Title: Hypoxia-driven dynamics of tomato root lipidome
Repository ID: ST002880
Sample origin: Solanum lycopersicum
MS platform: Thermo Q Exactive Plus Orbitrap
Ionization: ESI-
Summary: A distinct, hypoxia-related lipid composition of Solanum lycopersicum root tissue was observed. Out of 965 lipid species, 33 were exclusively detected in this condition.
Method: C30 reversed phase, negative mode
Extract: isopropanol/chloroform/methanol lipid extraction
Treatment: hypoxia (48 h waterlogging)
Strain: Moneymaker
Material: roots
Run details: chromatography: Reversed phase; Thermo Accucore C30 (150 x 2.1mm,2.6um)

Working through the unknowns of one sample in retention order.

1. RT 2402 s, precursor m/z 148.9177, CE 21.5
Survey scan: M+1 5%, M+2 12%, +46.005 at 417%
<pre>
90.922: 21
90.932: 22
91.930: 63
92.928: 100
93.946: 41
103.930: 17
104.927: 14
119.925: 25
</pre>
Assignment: Reads as inorganic or metal-containing ion.

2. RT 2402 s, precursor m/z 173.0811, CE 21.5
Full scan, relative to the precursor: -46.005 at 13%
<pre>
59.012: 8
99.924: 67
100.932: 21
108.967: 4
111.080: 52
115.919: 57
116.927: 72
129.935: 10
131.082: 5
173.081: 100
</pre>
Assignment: Reads as inorganic or metal-containing ion.

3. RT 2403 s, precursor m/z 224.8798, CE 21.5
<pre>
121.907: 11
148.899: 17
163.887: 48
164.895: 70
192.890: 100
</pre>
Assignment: Reads as inorganic or metal-containing ion.

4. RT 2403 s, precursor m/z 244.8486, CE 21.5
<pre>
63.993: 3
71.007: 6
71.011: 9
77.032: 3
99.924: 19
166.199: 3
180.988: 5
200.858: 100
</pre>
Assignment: Reads as inorganic or metal-containing ion. A better scan would help confirm this.

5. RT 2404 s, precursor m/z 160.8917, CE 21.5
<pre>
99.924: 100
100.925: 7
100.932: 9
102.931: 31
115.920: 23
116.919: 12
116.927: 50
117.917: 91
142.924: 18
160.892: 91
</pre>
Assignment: Reads as inorganic or metal-containing ion. The spectrum may be mixed.

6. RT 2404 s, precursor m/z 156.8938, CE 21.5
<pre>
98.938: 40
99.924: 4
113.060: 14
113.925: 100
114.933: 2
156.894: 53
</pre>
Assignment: Reads as inorganic or metal-containing ion. The spectrum may be mixed.

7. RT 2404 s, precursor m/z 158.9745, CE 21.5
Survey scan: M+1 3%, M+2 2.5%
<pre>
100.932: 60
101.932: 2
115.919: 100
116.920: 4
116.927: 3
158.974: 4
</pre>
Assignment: Reads as inorganic or metal-containing ion.

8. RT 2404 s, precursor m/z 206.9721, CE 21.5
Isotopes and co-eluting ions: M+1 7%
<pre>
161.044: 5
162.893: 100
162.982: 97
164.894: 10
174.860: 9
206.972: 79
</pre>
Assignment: Reads as inorganic or metal-containing ion.

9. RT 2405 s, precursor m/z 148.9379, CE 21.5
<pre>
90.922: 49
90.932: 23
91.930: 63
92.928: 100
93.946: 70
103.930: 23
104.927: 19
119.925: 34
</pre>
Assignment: Reads as inorganic or metal-containing ion. The spectrum may be mixed.

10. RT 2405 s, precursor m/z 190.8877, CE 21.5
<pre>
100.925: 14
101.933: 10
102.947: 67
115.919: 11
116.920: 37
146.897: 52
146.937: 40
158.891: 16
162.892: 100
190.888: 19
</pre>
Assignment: Reads as inorganic or metal-containing ion. The spectrum may be mixed.

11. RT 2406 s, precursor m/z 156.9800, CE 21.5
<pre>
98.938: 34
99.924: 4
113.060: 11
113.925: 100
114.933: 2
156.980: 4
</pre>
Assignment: Reads as inorganic or metal-containing ion.

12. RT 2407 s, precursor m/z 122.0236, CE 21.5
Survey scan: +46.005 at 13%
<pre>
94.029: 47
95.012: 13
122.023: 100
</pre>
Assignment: Reads as inorganic or metal-containing ion. A better scan would help confirm this.

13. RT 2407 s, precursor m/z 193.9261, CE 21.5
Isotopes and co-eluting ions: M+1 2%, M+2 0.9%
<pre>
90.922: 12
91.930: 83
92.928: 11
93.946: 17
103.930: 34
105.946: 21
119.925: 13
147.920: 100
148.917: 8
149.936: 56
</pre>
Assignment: Reads as inorganic or metal-containing ion.

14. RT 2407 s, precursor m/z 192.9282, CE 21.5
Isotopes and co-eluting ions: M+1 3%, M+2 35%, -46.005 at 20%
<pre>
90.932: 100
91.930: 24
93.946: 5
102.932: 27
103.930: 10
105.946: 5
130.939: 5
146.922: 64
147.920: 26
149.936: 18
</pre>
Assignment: Reads as inorganic or metal-containing ion.

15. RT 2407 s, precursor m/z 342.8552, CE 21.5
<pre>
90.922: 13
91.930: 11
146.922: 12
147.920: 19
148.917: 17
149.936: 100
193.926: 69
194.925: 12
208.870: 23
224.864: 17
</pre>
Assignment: Reads as inorganic or metal-containing ion.

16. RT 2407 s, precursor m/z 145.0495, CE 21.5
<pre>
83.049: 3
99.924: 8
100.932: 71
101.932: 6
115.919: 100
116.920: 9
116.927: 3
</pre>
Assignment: Reads as inorganic or metal-containing ion. The spectrum may be mixed.

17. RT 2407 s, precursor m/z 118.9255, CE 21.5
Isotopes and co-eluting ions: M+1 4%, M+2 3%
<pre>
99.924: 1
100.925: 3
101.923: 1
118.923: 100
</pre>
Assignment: Reads as inorganic or metal-containing ion.

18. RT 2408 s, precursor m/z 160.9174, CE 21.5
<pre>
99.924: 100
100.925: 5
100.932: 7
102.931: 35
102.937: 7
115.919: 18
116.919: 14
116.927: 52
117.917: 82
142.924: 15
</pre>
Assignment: Reads as inorganic or metal-containing ion. The spectrum may be mixed.

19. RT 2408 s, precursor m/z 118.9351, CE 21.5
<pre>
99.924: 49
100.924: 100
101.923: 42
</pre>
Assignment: Reads as inorganic or metal-containing ion. A better scan would help confirm this. The spectrum may be mixed.

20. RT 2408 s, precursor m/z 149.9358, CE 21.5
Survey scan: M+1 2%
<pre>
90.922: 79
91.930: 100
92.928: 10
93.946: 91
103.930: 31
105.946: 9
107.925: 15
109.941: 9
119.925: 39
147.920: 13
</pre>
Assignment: Reads as inorganic or metal-containing ion.

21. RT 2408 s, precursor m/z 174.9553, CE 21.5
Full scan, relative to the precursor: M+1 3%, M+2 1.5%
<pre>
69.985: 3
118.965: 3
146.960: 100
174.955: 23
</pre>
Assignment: Reads as inorganic or metal-containing ion.

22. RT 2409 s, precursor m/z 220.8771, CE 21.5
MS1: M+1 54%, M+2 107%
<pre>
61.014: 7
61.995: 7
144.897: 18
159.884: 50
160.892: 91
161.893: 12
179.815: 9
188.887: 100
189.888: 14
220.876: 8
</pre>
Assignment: Reads as inorganic or metal-containing ion.

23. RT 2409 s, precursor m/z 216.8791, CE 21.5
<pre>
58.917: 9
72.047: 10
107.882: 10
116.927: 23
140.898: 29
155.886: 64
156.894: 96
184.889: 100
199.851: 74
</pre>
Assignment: Reads as inorganic or metal-containing ion. The spectrum may be mixed.

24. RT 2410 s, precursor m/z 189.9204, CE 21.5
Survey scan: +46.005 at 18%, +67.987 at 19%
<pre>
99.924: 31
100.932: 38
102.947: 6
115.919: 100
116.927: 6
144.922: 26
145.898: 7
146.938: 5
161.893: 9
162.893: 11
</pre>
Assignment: Reads as inorganic or metal-containing ion.

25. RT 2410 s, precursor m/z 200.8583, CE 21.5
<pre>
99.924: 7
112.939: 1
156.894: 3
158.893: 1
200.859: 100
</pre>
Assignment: Reads as inorganic or metal-containing ion.

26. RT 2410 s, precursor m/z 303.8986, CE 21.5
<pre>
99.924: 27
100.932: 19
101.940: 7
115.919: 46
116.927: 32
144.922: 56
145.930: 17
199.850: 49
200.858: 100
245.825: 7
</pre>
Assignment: Reads as inorganic or metal-containing ion.

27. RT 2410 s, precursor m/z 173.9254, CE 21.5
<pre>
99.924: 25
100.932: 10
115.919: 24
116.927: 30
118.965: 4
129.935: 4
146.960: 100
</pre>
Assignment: Reads as inorganic or metal-containing ion.

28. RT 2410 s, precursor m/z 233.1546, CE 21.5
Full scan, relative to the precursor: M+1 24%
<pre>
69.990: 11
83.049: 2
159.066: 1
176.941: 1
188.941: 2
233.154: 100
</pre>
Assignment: Tentative composition C15H21O2-. Another ion of the same compound would help confirm this.

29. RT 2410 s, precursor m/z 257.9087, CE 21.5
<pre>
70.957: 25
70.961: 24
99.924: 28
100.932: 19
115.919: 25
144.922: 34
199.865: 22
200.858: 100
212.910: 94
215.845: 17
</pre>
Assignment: Reads as inorganic or metal-containing ion.

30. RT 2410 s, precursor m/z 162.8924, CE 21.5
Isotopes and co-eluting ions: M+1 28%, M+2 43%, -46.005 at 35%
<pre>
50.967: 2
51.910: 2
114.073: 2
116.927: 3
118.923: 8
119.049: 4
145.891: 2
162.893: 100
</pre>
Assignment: Reads as inorganic or metal-containing ion.

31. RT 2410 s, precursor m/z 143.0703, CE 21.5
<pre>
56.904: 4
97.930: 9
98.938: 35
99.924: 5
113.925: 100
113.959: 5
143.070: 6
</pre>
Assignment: Reads as inorganic or metal-containing ion. The spectrum may be mixed.

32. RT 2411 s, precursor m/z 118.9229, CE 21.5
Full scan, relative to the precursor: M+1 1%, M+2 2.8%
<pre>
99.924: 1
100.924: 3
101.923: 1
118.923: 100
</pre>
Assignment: Reads as inorganic or metal-containing ion.

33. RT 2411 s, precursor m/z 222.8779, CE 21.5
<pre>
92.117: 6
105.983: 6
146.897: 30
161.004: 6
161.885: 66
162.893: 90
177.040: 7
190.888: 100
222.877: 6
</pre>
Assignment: Reads as inorganic or metal-containing ion.

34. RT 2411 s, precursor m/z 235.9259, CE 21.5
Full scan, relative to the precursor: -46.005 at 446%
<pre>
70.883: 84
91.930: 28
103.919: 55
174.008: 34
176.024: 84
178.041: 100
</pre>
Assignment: Reads as inorganic or metal-containing ion. A better scan would help confirm this.
